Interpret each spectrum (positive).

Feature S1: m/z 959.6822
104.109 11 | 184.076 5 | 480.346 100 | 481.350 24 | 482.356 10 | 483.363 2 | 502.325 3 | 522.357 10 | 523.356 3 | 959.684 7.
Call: Tentative composition C48H101N2O12P2+. Eluted at 7.2 min.
Fragment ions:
184.076 = C12H10NO+
959.684 = C48H101N2O12P2+ (precursor)

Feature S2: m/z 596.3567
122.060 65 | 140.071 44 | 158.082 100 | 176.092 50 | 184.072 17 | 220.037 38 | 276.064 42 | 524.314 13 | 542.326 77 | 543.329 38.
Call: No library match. No formula scored well. Losses from the precursor: 3 H2O to 542.326. By mass alone: 122.060 C7H8NO+. Eluted at 7.3 min.

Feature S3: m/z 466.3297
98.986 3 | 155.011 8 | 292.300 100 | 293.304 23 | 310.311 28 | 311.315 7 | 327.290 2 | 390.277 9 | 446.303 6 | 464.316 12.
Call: Probably LPE O-18:1, C23H48NO6P, as [M+H]+. Eluted at 7.3 min.
Fragment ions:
155.011 = C3H8O5P+
292.300 = C20H38N+
310.311 = C20H40NO+
390.277 = C20H41NO4P+

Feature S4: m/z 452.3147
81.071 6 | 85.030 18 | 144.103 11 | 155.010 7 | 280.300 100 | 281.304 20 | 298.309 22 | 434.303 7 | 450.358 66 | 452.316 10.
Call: The ion is C22H47NO6P+. A better scan would help confirm this. Eluted at 7.4 min.

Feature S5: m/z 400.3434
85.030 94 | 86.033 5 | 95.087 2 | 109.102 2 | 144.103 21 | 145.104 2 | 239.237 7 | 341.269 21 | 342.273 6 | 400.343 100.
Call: Tentative composition C23H46NO4+. A better scan would help confirm this. Eluted at 7.4 min.

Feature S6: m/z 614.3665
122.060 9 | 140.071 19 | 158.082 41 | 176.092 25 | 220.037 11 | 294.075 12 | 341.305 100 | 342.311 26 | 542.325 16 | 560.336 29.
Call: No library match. Ranked ion formulas (unconfirmed): C30H52N3O10+ 0.09. Losses from the precursor: 3 H2O to 560.336. By mass alone: 158.082 C7H12NO3+, 140.071 C7H10NO2+. Eluted at 7.5 min.

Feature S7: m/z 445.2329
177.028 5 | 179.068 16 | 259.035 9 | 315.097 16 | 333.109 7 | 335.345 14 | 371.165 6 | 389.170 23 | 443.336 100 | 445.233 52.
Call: Tentative composition C20H39NaO7P+. Eluted at 8.0 min.

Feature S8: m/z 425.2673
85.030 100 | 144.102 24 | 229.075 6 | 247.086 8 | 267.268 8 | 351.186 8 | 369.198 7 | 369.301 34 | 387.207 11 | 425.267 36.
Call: Tentative composition C27H37O4+. A better scan would help confirm this. Eluted at 8.1 min.

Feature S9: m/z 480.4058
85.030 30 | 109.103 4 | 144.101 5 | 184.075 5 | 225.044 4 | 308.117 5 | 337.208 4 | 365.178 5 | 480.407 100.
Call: The ion is C29H54NO4+. A better scan would help confirm this. Eluted at 8.3 min.

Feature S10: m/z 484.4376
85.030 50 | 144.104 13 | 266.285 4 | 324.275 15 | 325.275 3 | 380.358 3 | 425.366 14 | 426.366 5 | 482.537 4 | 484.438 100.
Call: Tentative composition C29H58NO4+. A better scan would help confirm this. Eluted at 9.4 min.

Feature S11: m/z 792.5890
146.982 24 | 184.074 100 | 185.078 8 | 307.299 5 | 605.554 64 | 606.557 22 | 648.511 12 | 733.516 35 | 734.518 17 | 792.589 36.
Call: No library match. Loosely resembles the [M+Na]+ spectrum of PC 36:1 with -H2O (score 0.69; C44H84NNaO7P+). No formula scored well. Losses from the precursor: C3H9N to 733.516. Eluted at 10.3 min.

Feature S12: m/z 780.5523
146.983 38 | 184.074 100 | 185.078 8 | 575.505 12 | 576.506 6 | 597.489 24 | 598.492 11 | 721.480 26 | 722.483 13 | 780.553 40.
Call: Tentative composition C42H80NNaO8P+. Likely class: Glycerophospholipids. Eluted at 10.4 min.
Fragment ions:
146.983 = C2H5NaO4P+
721.480 = C39H71NaO8P+

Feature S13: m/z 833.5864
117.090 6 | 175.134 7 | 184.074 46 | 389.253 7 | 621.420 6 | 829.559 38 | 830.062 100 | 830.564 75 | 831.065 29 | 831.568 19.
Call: Tentative composition C47H82N2O8P+. A better scan would help confirm this. Much of the strong signal is not assigned to this ion. Eluted at 10.6 min.

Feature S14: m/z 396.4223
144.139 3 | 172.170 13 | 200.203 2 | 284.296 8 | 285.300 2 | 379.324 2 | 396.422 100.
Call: Tentatively N-octyloctadecanamide, CCCCCCCCCCCCCCCCCC(=O)NCCCCCCCC or a related isomer (C26H53NO, [M+H]+). Likely class: Fatty Acyls. Eluted at 10.9 min.
Fragment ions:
144.139 = C8H18NO+
172.170 = C10H22NO+
284.296 = C18H38NO+
396.422 = C26H54NO+ (precursor)
Structure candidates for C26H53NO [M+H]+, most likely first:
N-octyloctadecanamide, CCCCCCCCCCCCCCCCCC(=O)NCCCCCCCC: 0.13
N-hexadecyldecanamide, CCCCCCCCCCCCCCCCNC(=O)CCCCCCCCC: 0.12
16-methyl-N-octylheptadecanamide, CCCCCCCCNC(=O)CCCCCCCCCCCCCCC(C)C: 0.07
N,N-dioctyldecanamide, CCCCCCCCCC(=O)N(CCCCCCCC)CCCCCCCC: 0.04
none of these: 0.64

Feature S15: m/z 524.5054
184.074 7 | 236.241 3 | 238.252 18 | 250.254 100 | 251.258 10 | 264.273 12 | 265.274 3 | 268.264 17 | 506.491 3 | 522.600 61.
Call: Ion C33H66NO3+, likely [M+H]+ of C33H65NO3; structure open. Likely class: Sphingolipids. A better scan would help confirm this. Eluted at 11.1 min.
Fragment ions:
250.254 = C17H32N+
268.264 = C17H34NO+

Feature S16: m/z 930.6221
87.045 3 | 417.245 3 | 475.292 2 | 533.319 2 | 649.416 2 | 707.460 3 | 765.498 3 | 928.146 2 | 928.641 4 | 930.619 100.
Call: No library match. No formula scored well. By mass alone: 87.045 C4H7O2+. Eluted at 11.3 min.

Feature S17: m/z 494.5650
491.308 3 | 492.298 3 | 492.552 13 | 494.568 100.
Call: Tentative composition C34H72N+. A better scan would help confirm this. Eluted at 12.9 min.

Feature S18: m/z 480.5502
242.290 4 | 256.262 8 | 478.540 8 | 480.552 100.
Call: Tentative composition C33H70N+. A better scan would help confirm this. Eluted at 13.0 min.

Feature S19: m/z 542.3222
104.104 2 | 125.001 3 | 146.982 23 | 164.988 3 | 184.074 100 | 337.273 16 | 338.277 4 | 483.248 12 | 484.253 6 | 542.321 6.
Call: Tentative composition C26H50NNaO7P+. Likely class: Glycerophospholipids. Eluted at 13.2 min.
Fragment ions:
146.982 = C2H5NaO4P+
483.248 = C23H41NaO7P+
542.321 = C26H50NNaO7P+ (precursor)

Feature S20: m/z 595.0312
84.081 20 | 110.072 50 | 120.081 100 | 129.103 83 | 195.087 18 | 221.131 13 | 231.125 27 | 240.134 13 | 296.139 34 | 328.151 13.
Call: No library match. No formula scored well. By mass alone: 129.103 C6H13N2O+, 120.081 C8H10N+, 84.081 C5H10N+. Possible markers: 120.081 (phenylalanine immonium), 84.081 (lysine or pipecolate immonium). Eluted at 13.4 min.

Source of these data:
Source given for the study: food metagenome
MS platform: maXis
This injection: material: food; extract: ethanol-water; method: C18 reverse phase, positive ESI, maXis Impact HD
Study: GFOP - Food - Plate1-26;28
Repository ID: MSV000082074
